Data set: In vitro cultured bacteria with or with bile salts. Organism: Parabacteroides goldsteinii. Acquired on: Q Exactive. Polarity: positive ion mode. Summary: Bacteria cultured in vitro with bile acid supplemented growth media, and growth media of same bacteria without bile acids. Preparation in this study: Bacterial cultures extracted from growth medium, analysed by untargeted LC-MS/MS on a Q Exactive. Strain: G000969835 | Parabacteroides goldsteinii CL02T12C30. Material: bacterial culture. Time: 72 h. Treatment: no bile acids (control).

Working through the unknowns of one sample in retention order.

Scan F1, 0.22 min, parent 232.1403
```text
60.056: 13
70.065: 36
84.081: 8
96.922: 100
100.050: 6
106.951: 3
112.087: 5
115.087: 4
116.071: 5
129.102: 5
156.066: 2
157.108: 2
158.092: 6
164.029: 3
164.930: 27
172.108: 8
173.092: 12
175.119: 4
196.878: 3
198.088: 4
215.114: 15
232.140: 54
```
Ion C8H18N5O3+, likely [M+H]+ of C8H17N5O3; structure open.

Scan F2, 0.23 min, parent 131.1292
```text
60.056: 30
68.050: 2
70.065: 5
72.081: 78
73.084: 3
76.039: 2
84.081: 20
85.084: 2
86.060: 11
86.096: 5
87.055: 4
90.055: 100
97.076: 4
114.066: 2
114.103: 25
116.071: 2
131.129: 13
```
Likely Agmatine, N=C(N)NCCCCN (C5H14N4, [M+H]+). Confidence 0.85.
Structure candidates for C5H14N4 [M+H]+, most likely first: Agmatine, N=C(N)NCCCCN 0.85 | other 0.15
Peak assignments: m/z 70.065 C4H8N+ (CH7N3 lost) | m/z 72.081 C4H10N+ from *CCCCN | m/z 114.103 C5H12N3+ (NH3 lost) | m/z 131.129 C5H15N4+ (precursor)

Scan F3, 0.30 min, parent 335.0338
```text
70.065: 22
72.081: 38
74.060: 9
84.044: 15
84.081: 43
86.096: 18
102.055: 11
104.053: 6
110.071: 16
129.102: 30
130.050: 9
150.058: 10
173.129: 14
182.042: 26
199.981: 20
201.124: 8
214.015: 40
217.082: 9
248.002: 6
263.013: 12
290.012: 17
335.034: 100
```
Ion C9H16N2NaO6S2+, likely [M+Na]+ of C9H16N2O6S2; structure open. Likely class: Carboxylic acids and derivatives. This ion alone may not settle the call. Confidence 0.90.
Peak assignments: m/z 70.065 C4H8N+ | m/z 72.081 C4H10N+ | m/z 74.060 C3H8NO+ | m/z 84.044 C4H6NO+ | m/z 84.081 C5H10N+ | m/z 86.096 C5H12N+ | m/z 102.055 C4H8NO2+ | m/z 104.053 C4H10NS+ | m/z 129.102 C6H13N2O+ | m/z 130.050 C5H8NO3+ | m/z 150.058 C5H12NO2S+ (C4H4NNaO4S lost) | m/z 182.042 C6H9NNaO4+ (C3H7NO2S2 lost) | m/z 199.981 C5H7NNaO2S2+ (C4H9NO4 lost) | m/z 214.015 C6H9NNaO4S+ (C3H7NO2S lost) | m/z 217.082 C8H13N2O5+ (CH3NaOS2 lost) | m/z 248.002 C6H11NNaO4S2+ (C3H5NO2 lost) | m/z 263.013 C6H12N2NaO4S2+ (C3H4O2 lost) | m/z 290.012 C8H13NNaO5S2+ (CH3NO lost) | m/z 335.034 C9H16N2NaO6S2+ (precursor)

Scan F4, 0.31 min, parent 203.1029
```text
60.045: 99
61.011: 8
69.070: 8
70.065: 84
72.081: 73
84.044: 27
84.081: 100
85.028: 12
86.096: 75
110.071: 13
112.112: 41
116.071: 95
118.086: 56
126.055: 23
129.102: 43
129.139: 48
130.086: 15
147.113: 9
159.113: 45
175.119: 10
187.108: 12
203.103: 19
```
[M+H]+ of C8H14N2O4; a weak lead is Ser-Pro, NC(CO)C(=O)N1CCCC1C(=O)O or something close to it. Confidence 0.64.
Structure candidates for C8H14N2O4 [M+H]+, most likely first: Ser-Pro, NC(CO)C(=O)N1CCCC1C(=O)O 0.64 | other 0.36
Peak assignments: m/z 60.045 C2H6NO+ (C6H9NO3 lost) | m/z 69.070 C5H9+ (C3H6N2O4 lost) | m/z 70.065 C4H8N+ (C4H7NO4 lost) | m/z 72.081 C4H10N+ (C4H5NO4 lost) | m/z 84.044 C4H6NO+ (C4H9NO3 lost) | m/z 84.081 C5H10N+ (C3H5NO4 lost) | m/z 85.028 C4H5O2+ (C4H10N2O2 lost) | m/z 86.096 C5H12N+ (C3H3NO4 lost) | m/z 112.112 C7H14N+ (CHNO4 lost) | m/z 116.071 C5H10NO2+ (C3H5NO2 lost) | m/z 118.086 C5H12NO2+ (C3H3NO2 lost) | m/z 126.055 C6H8NO2+ (C2H7NO2 lost) | m/z 129.102 C6H13N2O+ (C2H2O3 lost) | m/z 130.086 C6H12NO2+ (C2H3NO2 lost) | m/z 147.113 C6H15N2O2+ (C2O2 lost) | m/z 159.113 C7H15N2O2+ (CO2 lost) | m/z 203.103 C8H15N2O4+ (precursor)

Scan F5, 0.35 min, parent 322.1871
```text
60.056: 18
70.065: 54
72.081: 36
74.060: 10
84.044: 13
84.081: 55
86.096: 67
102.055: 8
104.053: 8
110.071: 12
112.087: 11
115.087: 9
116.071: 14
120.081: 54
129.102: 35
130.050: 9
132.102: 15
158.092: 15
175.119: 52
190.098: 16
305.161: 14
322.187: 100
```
[M+H]+ of C15H23N5O3; a weak lead is N=C(N)NCCCC(NC(=O)C(N)Cc1ccccc1)C(=O)O or something close to it. Confidence 0.51.
Structure candidates for C15H23N5O3 [M+H]+, most likely first: N=C(N)NCCCC(NC(=O)C(N)Cc1ccccc1)C(=O)O 0.12 | other 0.88
Peak assignments: m/z 70.065 C4H8N+ | m/z 72.081 C4H10N+ | m/z 74.060 C3H8NO+ | m/z 84.044 C4H6NO+ | m/z 84.081 C5H10N+ | m/z 86.096 C5H12N+ | m/z 102.055 C4H8NO2+ | m/z 110.071 C5H8N3+ | m/z 112.087 C5H10N3+ | m/z 115.087 C5H11N2O+ | m/z 116.071 C5H10NO2+ | m/z 120.081 C8H10N+ | m/z 129.102 C6H13N2O+ (C9H11N3O2 lost) | m/z 130.050 C5H8NO3+ (C10H16N4 lost) | m/z 132.102 C6H14NO2+ (C9H10N4O lost) | m/z 158.092 C6H12N3O2+ (C9H12N2O lost) | m/z 175.119 C6H15N4O2+ (C9H9NO lost) | m/z 190.098 C10H12N3O+ (C5H12N2O2 lost) | m/z 305.161 C15H21N4O3+ (NH3 lost) | m/z 322.187 C15H24N5O3+ (precursor)

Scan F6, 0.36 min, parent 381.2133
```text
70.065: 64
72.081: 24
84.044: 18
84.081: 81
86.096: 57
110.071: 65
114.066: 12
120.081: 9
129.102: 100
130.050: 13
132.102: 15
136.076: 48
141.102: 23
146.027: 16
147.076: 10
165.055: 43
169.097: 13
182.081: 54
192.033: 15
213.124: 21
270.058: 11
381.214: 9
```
Ion C18H29N4O5+, likely [M+H]+ of C18H28N4O5; structure open. Confidence 0.72.
Peak assignments: m/z 70.065 C4H8N+ | m/z 72.081 C4H10N+ | m/z 84.044 C4H6NO+ | m/z 84.081 C5H10N+ | m/z 86.096 C5H12N+ | m/z 110.071 C5H8N3+ | m/z 114.066 C4H8N3O+ | m/z 120.081 C8H10N+ | m/z 129.102 C6H13N2O+ | m/z 130.050 C5H8NO3+ | m/z 132.102 C6H14NO2+ | m/z 136.076 C8H10NO+ | m/z 141.102 C7H13N2O+ | m/z 147.076 C5H11N2O3+ | m/z 165.055 C9H9O3+ | m/z 169.097 C8H13N2O2+ | m/z 182.081 C9H12NO3+ (C9H17N3O2 lost) | m/z 213.124 C10H17N2O3+ (C8H12N2O2 lost) | m/z 381.214 C18H29N4O5+ (precursor)

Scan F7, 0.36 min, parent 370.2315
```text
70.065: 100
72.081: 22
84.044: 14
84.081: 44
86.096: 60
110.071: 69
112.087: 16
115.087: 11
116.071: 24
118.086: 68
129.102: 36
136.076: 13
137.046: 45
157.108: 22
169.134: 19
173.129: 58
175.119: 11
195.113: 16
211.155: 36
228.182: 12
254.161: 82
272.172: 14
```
Small ions: 173.129 C8H17N2O2+, 169.134 C9H17N2O+, 157.108 C6H13N4O+, 137.046 C5H5N4O+, 136.076 C8H10NO+, 129.102 C6H13N2O+, 118.086 C5H12NO2+, 116.071 C5H10NO2+, 115.087 C5H11N2O+, 112.087 C5H10N3+, 110.071 C5H8N3+, 86.096 C5H12N+, 84.081 C5H10N+, 84.044 C4H6NO+, 72.081 C4H10N+, 70.065 C4H8N+. Often a marker: 110.071 (histidine immonium), 86.096 (leucine or isoleucine immonium), 84.081 (lysine or pipecolate immonium); isomers are possible. Formula: undetermined. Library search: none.

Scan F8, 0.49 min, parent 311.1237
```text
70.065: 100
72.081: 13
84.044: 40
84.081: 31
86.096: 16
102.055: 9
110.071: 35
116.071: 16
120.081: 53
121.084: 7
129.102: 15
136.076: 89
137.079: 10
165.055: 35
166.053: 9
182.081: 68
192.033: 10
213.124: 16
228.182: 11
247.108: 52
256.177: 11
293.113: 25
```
[M+H]+ of C14H18N2O6; probably alpha-Glutamyl-Tyrosine, NC(CCC(=O)O)C(=O)NC(Cc1ccc(O)cc1)C(=O)O or a near isomer. Confidence 0.71.
Structure candidates for C14H18N2O6 [M+H]+, most likely first: alpha-Glutamyl-Tyrosine, NC(CCC(=O)O)C(=O)NC(Cc1ccc(O)cc1)C(=O)O 0.71 | other 0.29
Peak assignments: m/z 70.065 C4H8N+ | m/z 72.081 C4H10N+ | m/z 84.044 C4H6NO+ | m/z 84.081 C5H10N+ | m/z 86.096 C5H12N+ | m/z 102.055 C4H8NO2+ | m/z 116.071 C5H10NO2+ (C9H9NO4 lost) | m/z 120.081 C8H10N+ (C6H9NO6 lost) | m/z 129.102 C6H13N2O+ (C8H6O5 lost) | m/z 136.076 C8H10NO+ (C6H9NO5 lost) | m/z 165.055 C9H9O3+ (C5H10N2O3 lost) | m/z 182.081 C9H12NO3+ (C5H7NO3 lost) | m/z 213.124 C10H17N2O3+ (C4H2O3 lost) | m/z 247.108 C13H15N2O3+ (CH2O2 + H2O lost) | m/z 293.113 C14H17N2O5+ (H2O lost)

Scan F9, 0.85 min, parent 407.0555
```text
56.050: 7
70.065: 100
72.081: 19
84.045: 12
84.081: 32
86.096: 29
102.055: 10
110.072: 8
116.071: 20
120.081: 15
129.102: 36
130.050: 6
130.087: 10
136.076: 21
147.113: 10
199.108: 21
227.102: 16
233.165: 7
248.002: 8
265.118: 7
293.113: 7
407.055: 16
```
Ion C12H20N2NaO8S2+, likely [M+Na]+ of C12H20N2O8S2; structure open. Likely class: Carboxylic acids and derivatives. This ion alone may not settle the call. Confidence 0.85.
Peak assignments: m/z 56.050 C3H6N+ | m/z 70.065 C4H8N+ | m/z 72.081 C4H10N+ | m/z 84.045 C4H6NO+ | m/z 84.081 C5H10N+ | m/z 86.096 C5H12N+ | m/z 102.055 C4H8NO2+ | m/z 116.071 C5H10NO2+ | m/z 120.081 C8H10N+ | m/z 129.102 C6H13N2O+ | m/z 130.050 C5H8NO3+ | m/z 130.087 C6H12NO2+ | m/z 136.076 C8H10NO+ | m/z 147.113 C6H15N2O2+ | m/z 199.108 C9H15N2O3+ | m/z 227.102 C10H15N2O4+ (C2H5NaO4S2 lost) | m/z 407.055 C12H20N2NaO8S2+ (precursor)

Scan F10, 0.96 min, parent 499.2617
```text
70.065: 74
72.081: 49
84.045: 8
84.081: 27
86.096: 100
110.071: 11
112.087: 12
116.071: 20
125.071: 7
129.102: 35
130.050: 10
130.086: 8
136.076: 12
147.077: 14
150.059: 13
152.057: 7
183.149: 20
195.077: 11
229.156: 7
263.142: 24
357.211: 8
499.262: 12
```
Small ions: 147.077 C5H11N2O3+, 136.076 C8H10NO+, 130.086 C6H12NO2+, 130.050 C5H8NO3+, 129.102 C6H13N2O+, 125.071 C6H9N2O+, 116.071 C5H10NO2+, 112.087 C5H10N3+, 110.071 C5H8N3+, 86.096 C5H12N+, 84.081 C5H10N+, 84.045 C4H6NO+, 72.081 C4H10N+, 70.065 C4H8N+. Often a marker: 86.096 (leucine or isoleucine immonium), 84.081 (lysine or pipecolate immonium), 70.065 (proline immonium); isomers are possible. Tentative formulas, best first: C19H39N4O11+ 0.18. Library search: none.

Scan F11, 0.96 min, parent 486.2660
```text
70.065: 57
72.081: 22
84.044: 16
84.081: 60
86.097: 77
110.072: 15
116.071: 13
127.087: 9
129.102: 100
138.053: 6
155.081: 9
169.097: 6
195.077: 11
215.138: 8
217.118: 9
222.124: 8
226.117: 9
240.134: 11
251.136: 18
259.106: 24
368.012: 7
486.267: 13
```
Small ions: 169.097 C8H13N2O2+, 155.081 C7H11N2O2+, 129.102 C6H13N2O+, 127.087 C6H11N2O+, 116.071 C5H10NO2+, 110.072 C5H8N3+, 86.097 C5H12N+, 84.081 C5H10N+, 84.044 C4H6NO+, 72.081 C4H10N+, 70.065 C4H8N+. Often a marker: 110.072 (histidine immonium), 86.097 (leucine or isoleucine immonium), 84.081 (lysine or pipecolate immonium); isomers are possible. Formula: undetermined. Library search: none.

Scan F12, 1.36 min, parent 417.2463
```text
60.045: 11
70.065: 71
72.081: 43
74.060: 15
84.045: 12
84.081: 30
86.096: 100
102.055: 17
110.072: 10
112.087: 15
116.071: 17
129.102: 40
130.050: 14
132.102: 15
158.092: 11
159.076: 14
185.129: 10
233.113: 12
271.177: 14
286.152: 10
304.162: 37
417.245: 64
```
Tentative composition C17H33N6O6+. Confidence 0.61.
Peak assignments: m/z 60.045 C2H6NO+ | m/z 70.065 C4H8N+ | m/z 72.081 C4H10N+ | m/z 74.060 C3H8NO+ | m/z 84.045 C4H6NO+ | m/z 84.081 C5H10N+ | m/z 86.096 C5H12N+ | m/z 102.055 C4H8NO2+ | m/z 110.072 C5H8N3+ | m/z 112.087 C5H10N3+ | m/z 116.071 C5H10NO2+ | m/z 129.102 C6H13N2O+ | m/z 130.050 C5H8NO3+ | m/z 132.102 C6H14NO2+ | m/z 158.092 C6H12N3O2+ | m/z 159.076 C6H11N2O3+ | m/z 185.129 C9H17N2O2+ | m/z 233.113 C9H17N2O5+ (C8H16N4O lost) | m/z 271.177 C12H23N4O3+ (C5H10N2O3 lost) | m/z 286.152 C11H20N5O4+ (C6H13NO2 lost) | m/z 304.162 C11H22N5O5+ (C6H11NO lost) | m/z 417.245 C17H33N6O6+ (precursor)

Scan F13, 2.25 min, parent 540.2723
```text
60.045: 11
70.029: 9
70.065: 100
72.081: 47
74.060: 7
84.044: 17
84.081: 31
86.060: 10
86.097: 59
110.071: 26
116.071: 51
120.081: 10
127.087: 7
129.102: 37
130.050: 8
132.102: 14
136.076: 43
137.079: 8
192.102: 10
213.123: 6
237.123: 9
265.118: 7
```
Small ions: 136.076 C8H10NO+, 132.102 C6H14NO2+, 130.050 C5H8NO3+, 129.102 C6H13N2O+, 127.087 C6H11N2O+, 120.081 C8H10N+, 116.071 C5H10NO2+, 110.071 C5H8N3+, 86.097 C5H12N+, 86.060 C4H8NO+, 84.081 C5H10N+, 84.044 C4H6NO+, 74.060 C3H8NO+, 72.081 C4H10N+, 70.065 C4H8N+, 70.029 C3H4NO+, 60.045 C2H6NO+. Often a marker: 136.076 (tyrosine immonium), 110.071 (histidine immonium), 86.097 (leucine or isoleucine immonium); isomers are possible. Formula: undetermined. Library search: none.

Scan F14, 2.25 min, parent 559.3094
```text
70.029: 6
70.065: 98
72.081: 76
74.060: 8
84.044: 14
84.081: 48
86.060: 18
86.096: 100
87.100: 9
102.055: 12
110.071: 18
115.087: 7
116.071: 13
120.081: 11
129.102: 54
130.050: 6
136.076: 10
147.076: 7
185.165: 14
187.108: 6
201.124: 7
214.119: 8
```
Tentative composition C24H43N6O9+. This ion alone may not settle the call. Confidence 0.75.
Peak assignments: m/z 70.029 C3H4NO+ | m/z 70.065 C4H8N+ | m/z 72.081 C4H10N+ | m/z 74.060 C3H8NO+ | m/z 84.044 C4H6NO+ | m/z 84.081 C5H10N+ | m/z 86.060 C4H8NO+ | m/z 86.096 C5H12N+ | m/z 102.055 C4H8NO2+ | m/z 110.071 C5H8N3+ | m/z 115.087 C5H11N2O+ | m/z 116.071 C5H10NO2+ | m/z 120.081 C8H10N+ | m/z 129.102 C6H13N2O+ | m/z 130.050 C5H8NO3+ | m/z 136.076 C8H10NO+ | m/z 147.076 C5H11N2O3+ | m/z 185.165 C10H21N2O+ | m/z 187.108 C8H15N2O3+ | m/z 201.124 C9H17N2O3+ | m/z 214.119 C9H16N3O3+

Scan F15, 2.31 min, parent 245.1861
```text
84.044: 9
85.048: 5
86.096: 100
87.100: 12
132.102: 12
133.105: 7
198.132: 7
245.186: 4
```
[M+H]+ of C12H24N2O3; probably Leucylleucine, CC(C)CC(N)C(=O)NC(CC(C)C)C(=O)O or a near isomer. Likely class: Carboxylic acids and derivatives. Confidence 0.81.
Structure candidates for C12H24N2O3 [M+H]+, most likely first: Leucylleucine, CC(C)CC(N)C(=O)NC(CC(C)C)C(=O)O 0.23 | H-Leu-Ile-OH, CCC(C)C(NC(=O)C(N)CC(C)C)C(=O)O 0.11 | H-Ile-Leu-OH, CCC(C)C(N)C(=O)NC(CC(C)C)C(=O)O 0.06 | Isoleucylisoleucine, CCC(C)C(N)C(=O)NC(C(=O)O)C(C)CC 0.03 | other 0.57
Peak assignments: m/z 84.044 C4H6NO+ (C8H19NO2 lost) | m/z 86.096 C5H12N+ (C7H13NO3 lost) | m/z 132.102 C6H14NO2+ (C6H11NO lost) | m/z 245.186 C12H25N2O3+ (precursor)

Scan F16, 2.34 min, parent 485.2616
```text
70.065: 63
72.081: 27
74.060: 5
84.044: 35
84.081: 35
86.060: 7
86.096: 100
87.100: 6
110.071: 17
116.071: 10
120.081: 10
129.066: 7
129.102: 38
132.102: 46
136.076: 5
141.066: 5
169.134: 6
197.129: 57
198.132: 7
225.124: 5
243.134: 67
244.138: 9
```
Tentative composition C22H37N4O8+. Confidence 0.77.
Peak assignments: m/z 70.065 C4H8N+ | m/z 72.081 C4H10N+ | m/z 74.060 C3H8NO+ | m/z 84.044 C4H6NO+ | m/z 84.081 C5H10N+ | m/z 86.060 C4H8NO+ | m/z 86.096 C5H12N+ | m/z 110.071 C5H8N3+ | m/z 116.071 C5H10NO2+ | m/z 120.081 C8H10N+ | m/z 129.066 C5H9N2O2+ | m/z 129.102 C6H13N2O+ | m/z 132.102 C6H14NO2+ | m/z 136.076 C8H10NO+ | m/z 141.066 C6H9N2O2+ | m/z 169.134 C9H17N2O+ | m/z 197.129 C10H17N2O2+ | m/z 225.124 C11H17N2O3+ | m/z 243.134 C11H19N2O4+

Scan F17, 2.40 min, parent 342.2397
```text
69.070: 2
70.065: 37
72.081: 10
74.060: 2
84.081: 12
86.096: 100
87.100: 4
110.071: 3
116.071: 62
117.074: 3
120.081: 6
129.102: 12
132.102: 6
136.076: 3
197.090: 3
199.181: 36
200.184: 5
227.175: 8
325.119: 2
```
[M+H]+ of C17H31N3O4; a weak lead is Ile-Ile-Pro, CCC(C)C(N)C(=O)NC(C(=O)N1CCCC1C(=O)O)C(C)CC or something close to it. Likely class: Carboxylic acids and derivatives. Confidence 0.52.
Structure candidates for C17H31N3O4 [M+H]+, most likely first: Ile-Ile-Pro, CCC(C)C(N)C(=O)NC(C(=O)N1CCCC1C(=O)O)C(C)CC 0.25 | Ile-Leu-Pro, CCC(C)C(N)C(=O)NC(CC(C)C)C(=O)N1CCCC1C(=O)O 0.08 | Leu-Ile-Pro, CCC(C)C(NC(=O)C(N)CC(C)C)C(=O)N1CCCC1C(=O)O 0.05 | Leu-Leu-Pro, CC(C)CC(N)C(=O)NC(CC(C)C)C(=O)N1CCCC1C(=O)O 0.05 | other 0.57
Peak assignments: m/z 70.065 C4H8N+ | m/z 72.081 C4H10N+ | m/z 84.081 C5H10N+ | m/z 86.096 C5H12N+ | m/z 116.071 C5H10NO2+ | m/z 120.081 C8H10N+ | m/z 129.102 C6H13N2O+ | m/z 132.102 C6H14NO2+ | m/z 199.181 C11H23N2O+ (C6H9NO3 lost) | m/z 227.175 C12H23N2O2+ (C5H9NO2 lost)

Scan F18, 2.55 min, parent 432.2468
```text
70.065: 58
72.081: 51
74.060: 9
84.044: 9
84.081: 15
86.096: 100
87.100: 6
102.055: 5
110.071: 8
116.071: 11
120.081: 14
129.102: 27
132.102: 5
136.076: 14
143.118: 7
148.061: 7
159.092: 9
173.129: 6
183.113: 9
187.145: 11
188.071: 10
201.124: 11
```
Small ions: 173.129 C8H17N2O2+, 159.092 C10H11N2+, 148.061 C5H10NO4+, 143.118 C7H15N2O+, 136.076 C8H10NO+, 132.102 C6H14NO2+, 129.102 C6H13N2O+, 120.081 C8H10N+, 116.071 C5H10NO2+, 110.071 C5H8N3+, 102.055 C4H8NO2+, 86.096 C5H12N+, 84.081 C5H10N+, 84.044 C4H6NO+, 74.060 C3H8NO+, 72.081 C4H10N+, 70.065 C4H8N+. Often a marker: 86.096 (leucine or isoleucine immonium), 84.081 (lysine or pipecolate immonium), 70.065 (proline immonium); isomers are possible. Tentative formulas, best first: C21H35N3NaO5+ 0.11. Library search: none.

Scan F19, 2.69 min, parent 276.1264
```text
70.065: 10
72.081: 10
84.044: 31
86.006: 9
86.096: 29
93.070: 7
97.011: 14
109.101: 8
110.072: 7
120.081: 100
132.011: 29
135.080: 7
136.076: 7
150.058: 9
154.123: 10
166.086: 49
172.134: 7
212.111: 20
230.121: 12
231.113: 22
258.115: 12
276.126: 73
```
Ion C12H22NO4S+, likely [M+H]+ of C12H21NO4S; structure open. Confidence 0.84.
Structure candidates for C12H21NO4S [M+H]+, most likely first: 2-(7-carboxyheptyl)-1,3-thiazolidine-4-carboxylic acid, O=C(O)CCCCCCCC1NC(C(=O)O)CS1 0.16 | other 0.84
Peak assignments: m/z 70.065 C4H8N+ | m/z 72.081 C4H10N+ | m/z 84.044 C4H6NO+ (C8H16O3S lost) | m/z 86.006 C3H4NS+ (C9H18O4 lost) | m/z 86.096 C5H12N+ (C7H10O4S lost) | m/z 93.070 C7H9+ (C5H13NO4S lost) | m/z 97.011 C5H5S+ (C7H17NO4 lost) | m/z 109.101 C8H13+ (C4H9NO4S lost) | m/z 120.081 C8H10N+ (C4H12O4S lost) | m/z 132.011 C4H6NO2S+ (C8H16O2 lost) | m/z 135.080 C9H11O+ (C3H11NO3S lost) | m/z 136.076 C8H10NO+ (C4H12O3S lost) | m/z 150.058 C5H12NO2S+ (C7H10O2 lost) | m/z 154.123 C9H16NO+ (C3H6O3S lost) | m/z 166.086 C9H12NO2+ (C3H10O2S lost) | m/z 172.134 C9H18NO2+ (C3H4O2S lost) | m/z 212.111 C11H18NOS+ (CH2O2 + H2O lost) | m/z 230.121 C11H20NO2S+ (CH2O2 lost) | m/z 258.115 C12H20NO3S+ (H2O lost) | m/z 276.126 C12H22NO4S+ (precursor)

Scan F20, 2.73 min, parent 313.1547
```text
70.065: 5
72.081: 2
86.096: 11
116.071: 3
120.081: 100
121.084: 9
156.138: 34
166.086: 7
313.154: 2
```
[M+H]+ of C18H20N2O3; probably Phe-Phe, NC(Cc1ccccc1)C(=O)NC(Cc1ccccc1)C(=O)O or a near isomer. Likely class: Carboxylic acids and derivatives. Confidence 0.90.
Structure candidates for C18H20N2O3 [M+H]+, most likely first: Phe-Phe, NC(Cc1ccccc1)C(=O)NC(Cc1ccccc1)C(=O)O 0.90 | other 0.10
Peak assignments: m/z 70.065 C4H8N+ | m/z 86.096 C5H12N+ | m/z 120.081 C8H10N+ (C10H11NO3 lost) | m/z 166.086 C9H12NO2+ (C9H9NO lost) | m/z 313.154 C18H21N2O3+ (precursor)

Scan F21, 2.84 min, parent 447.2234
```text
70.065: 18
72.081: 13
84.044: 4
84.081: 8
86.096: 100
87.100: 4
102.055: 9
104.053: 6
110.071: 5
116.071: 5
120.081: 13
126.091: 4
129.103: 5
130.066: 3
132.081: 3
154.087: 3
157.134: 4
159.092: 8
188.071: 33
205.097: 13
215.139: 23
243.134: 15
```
[M+H]+ of C22H30N4O6; a weak lead is CCC(C)C(NC(=O)C(N)CCC(=O)O)C(=O)NC(Cc1c[nH]c2ccccc12)C(=O)O or something close to it. Likely class: Polypeptides. Confidence 0.52.
Peak assignments: m/z 70.065 C4H8N+ | m/z 72.081 C4H10N+ | m/z 84.081 C5H10N+ | m/z 86.096 C5H12N+ | m/z 102.055 C4H8NO2+ | m/z 110.071 C5H8N3+ | m/z 116.071 C5H10NO2+ | m/z 120.081 C8H10N+ | m/z 126.091 C7H12NO+ | m/z 129.103 C6H13N2O+ | m/z 159.092 C10H11N2+ | m/z 188.071 C11H10NO2+ | m/z 205.097 C11H13N2O2+ | m/z 215.139 C10H19N2O3+ | m/z 243.134 C11H19N2O4+

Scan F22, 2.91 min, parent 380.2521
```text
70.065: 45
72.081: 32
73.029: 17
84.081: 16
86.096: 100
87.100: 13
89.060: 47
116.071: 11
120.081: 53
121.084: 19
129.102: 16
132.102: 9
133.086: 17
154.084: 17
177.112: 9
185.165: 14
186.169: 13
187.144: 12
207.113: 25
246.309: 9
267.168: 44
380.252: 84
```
Ion C18H35N3NaO4+, likely [M+Na]+ of C18H35N3O4; structure open. Confidence 0.77.
Peak assignments: m/z 70.065 C4H8N+ | m/z 72.081 C4H10N+ | m/z 73.029 C3H5O2+ | m/z 84.081 C5H10N+ | m/z 86.096 C5H12N+ | m/z 116.071 C5H10NO2+ | m/z 120.081 C8H10N+ | m/z 129.102 C6H13N2O+ | m/z 132.102 C6H14NO2+ | m/z 154.084 C6H13NNaO2+ | m/z 185.165 C10H21N2O+ (C8H14NNaO3 lost) | m/z 187.144 C9H19N2O2+ (C9H16NNaO2 lost) | m/z 207.113 C11H15N2O2+ (C7H20NNaO2 lost) | m/z 267.168 C12H24N2NaO3+ (C6H11NO lost) | m/z 380.252 C18H35N3NaO4+ (precursor)
